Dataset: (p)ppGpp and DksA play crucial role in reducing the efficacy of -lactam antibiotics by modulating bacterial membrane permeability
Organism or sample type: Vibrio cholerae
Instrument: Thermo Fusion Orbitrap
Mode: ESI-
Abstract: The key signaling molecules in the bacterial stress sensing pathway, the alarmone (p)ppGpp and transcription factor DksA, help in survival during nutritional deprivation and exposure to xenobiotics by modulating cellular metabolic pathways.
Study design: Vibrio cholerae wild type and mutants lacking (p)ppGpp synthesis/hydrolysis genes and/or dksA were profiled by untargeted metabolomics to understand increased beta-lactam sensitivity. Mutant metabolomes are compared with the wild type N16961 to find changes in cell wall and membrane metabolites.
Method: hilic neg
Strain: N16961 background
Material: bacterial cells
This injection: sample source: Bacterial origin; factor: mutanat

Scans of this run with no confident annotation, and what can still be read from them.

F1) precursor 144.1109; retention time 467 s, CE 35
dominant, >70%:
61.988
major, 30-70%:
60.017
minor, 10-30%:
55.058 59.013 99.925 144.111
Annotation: Ion formula C8H15O2-; adduct and structure open. The selected precursor is its M+1 isotope peak.

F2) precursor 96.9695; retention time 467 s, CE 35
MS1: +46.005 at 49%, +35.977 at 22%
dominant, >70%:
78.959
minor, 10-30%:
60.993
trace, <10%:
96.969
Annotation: Reads as inorganic or metal-containing ion.

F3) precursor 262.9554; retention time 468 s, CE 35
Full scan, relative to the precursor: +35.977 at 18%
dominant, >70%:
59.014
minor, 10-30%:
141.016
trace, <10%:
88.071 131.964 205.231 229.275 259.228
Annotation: Reads as salt cluster ion (C4H6O8ClNa2-).

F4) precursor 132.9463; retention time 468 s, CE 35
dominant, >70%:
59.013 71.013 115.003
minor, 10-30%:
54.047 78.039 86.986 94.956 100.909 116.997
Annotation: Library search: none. Formula: undetermined. The spectrum may be mixed.

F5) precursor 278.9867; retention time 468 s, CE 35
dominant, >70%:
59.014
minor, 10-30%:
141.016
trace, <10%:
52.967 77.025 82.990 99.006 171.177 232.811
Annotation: Reads as salt cluster ion (C4H10O9PNa2-). The spectrum may be mixed.

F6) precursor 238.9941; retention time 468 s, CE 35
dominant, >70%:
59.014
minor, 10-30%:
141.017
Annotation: Reads as salt cluster ion (C4H9O8PNa-). The spectrum may be mixed.

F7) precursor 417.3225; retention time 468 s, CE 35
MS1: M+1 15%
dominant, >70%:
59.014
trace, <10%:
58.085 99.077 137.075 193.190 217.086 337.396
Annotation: Ion formula probably C23H45O6-.
Peaks:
59.014 = C2H3O2-

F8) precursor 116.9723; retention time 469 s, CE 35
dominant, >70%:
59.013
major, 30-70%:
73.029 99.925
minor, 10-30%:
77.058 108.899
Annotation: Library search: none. Formula: undetermined.

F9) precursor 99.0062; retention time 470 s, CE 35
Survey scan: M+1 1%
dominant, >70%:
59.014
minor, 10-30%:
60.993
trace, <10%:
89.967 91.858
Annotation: Reads as salt cluster ion (C2H4O3Na-). A better scan would help confirm this.

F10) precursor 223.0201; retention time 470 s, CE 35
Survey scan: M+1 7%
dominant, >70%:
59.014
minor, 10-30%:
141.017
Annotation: Reads as salt cluster ion (C6H9O6Na2-).

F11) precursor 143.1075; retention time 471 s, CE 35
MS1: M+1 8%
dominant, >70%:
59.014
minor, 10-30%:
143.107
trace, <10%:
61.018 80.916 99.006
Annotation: C8H15O2-; most likely C8H16O2 as [M-H]-. No structure assigned. A better scan would help confirm this.
Peaks:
143.107 = precursor
59.014 = C2H3O2- (loss of C6H12)
Ranked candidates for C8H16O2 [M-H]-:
octanoate, CCCCCCCC(=O)O 0.27
Hexyl acetate, CCCCCCOC(C)=O 0.03
something else 0.70

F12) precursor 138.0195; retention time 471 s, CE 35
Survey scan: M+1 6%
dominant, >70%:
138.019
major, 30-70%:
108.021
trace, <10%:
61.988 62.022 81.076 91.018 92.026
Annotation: Ion formula C6H4NO3-; adduct and structure open.

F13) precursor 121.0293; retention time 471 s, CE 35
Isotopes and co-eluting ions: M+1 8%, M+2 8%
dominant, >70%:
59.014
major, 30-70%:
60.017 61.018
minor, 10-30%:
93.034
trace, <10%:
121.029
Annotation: C7H5O2-; most likely C7H6O2 as [M-H]-. No structure assigned.

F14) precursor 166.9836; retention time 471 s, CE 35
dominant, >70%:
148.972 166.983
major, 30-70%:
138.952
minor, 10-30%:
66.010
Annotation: Reads as inorganic or metal-containing ion. A better scan would help confirm this.

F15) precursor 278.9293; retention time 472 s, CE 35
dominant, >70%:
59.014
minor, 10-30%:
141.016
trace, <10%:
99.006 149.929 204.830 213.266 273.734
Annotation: Reads as salt cluster ion (C4H6O8ClNaK-). The spectrum may be mixed.

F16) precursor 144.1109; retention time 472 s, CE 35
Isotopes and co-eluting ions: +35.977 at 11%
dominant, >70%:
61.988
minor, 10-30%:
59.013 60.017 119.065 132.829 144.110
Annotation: Ion formula probably C8H15O2-. The selected precursor is its M+1 isotope peak.

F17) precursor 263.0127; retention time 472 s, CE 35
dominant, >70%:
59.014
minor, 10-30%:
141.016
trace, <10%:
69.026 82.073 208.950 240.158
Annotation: Reads as salt cluster ion (C6H10O7Na3-). The spectrum may be mixed.

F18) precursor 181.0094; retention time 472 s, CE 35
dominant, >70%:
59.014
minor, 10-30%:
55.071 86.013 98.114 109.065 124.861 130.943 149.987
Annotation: Reads as salt cluster ion (C4H7O5Na2-). A better scan would help confirm this.

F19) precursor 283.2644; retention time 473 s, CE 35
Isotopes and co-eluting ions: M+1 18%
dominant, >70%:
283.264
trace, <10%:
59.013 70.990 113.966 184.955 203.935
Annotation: Ion formula C18H35O2-; adduct and structure open.

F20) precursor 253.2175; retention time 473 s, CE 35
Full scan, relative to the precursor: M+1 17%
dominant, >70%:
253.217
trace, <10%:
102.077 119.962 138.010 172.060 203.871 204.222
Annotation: Ion formula probably C16H29O2-.

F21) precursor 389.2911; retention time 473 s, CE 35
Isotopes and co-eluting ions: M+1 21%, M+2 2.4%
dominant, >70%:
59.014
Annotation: Ion formula probably C21H41O6-.
Peaks:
59.014 = C2H3O2-

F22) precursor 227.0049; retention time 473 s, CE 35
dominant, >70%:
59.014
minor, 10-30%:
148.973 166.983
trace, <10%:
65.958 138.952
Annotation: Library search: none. Ranked ion formulas (unconfirmed): C6H11O5S2- (67% of fragment height). The spectrum may be mixed.

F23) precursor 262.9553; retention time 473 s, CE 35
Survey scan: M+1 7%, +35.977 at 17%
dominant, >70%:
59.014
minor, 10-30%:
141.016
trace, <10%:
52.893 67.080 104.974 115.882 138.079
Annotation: Reads as salt cluster ion (C4H6O8ClNa2-). A better scan would help confirm this.

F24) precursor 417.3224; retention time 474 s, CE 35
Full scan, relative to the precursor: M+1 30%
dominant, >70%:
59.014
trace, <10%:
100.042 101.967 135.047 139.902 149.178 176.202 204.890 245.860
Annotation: Ion formula probably C23H45O6-.
Peaks:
59.014 = C2H3O2-

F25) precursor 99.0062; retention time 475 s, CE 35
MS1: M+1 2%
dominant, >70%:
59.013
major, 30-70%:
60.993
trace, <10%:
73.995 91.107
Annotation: Reads as salt cluster ion (C2H4O3Na-). A better scan would help confirm this.
